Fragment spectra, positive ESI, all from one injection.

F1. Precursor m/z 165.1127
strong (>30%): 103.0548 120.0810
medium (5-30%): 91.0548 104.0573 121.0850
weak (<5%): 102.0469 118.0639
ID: Likely formula C8H12N4 ([M+H]+, ion C8H13N4+). RT = 31 s

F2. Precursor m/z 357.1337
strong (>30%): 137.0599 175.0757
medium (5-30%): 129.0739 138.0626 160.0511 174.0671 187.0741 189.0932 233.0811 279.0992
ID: Tentatively Conidendrin, COc1cc(C2c3cc(O)c(OC)cc3CC3C(=O)OCC32)ccc1O (C20H20O6, [M+H]+). Class: Lignan lactones. RT = 239 s.
Ranked candidates: Conidendrin, COc1cc(C2c3cc(O)c(OC)cc3CC3C(=O)OCC32)ccc1O as [M+H]+: 0.66; Nortrachelogenin, COc1cc(CC2COC(=O)C2(O)Cc2ccc(O)c(OC)c2)ccc1O as [M+H-H2O]+: 0.07; something else: 0.27
Assigned peaks: 279.0992 = C18H15O3+ (C2H6O3 lost); 233.0811 = C13H13O4+; 187.0741 = C12H11O2+; 175.0757 = C11H11O2+; 137.0599 = C8H9O2+

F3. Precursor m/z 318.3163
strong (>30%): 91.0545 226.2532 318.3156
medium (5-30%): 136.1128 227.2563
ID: Formula candidates: C22H40N+ (79% of fragment height). Assuming C22H40N+: assigned ions: 226.2532 C15H32N+, 136.1128 C9H14N+, 91.0545 C7H7+. RT = 441 s

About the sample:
Species named by the depositors: Homo sapiens
Instrument: maXis
Preparation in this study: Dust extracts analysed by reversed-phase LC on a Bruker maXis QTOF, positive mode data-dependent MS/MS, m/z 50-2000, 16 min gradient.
Health: no asthma
Material: child mattress dust
Title: Mattress Dust
Keywords: asthma
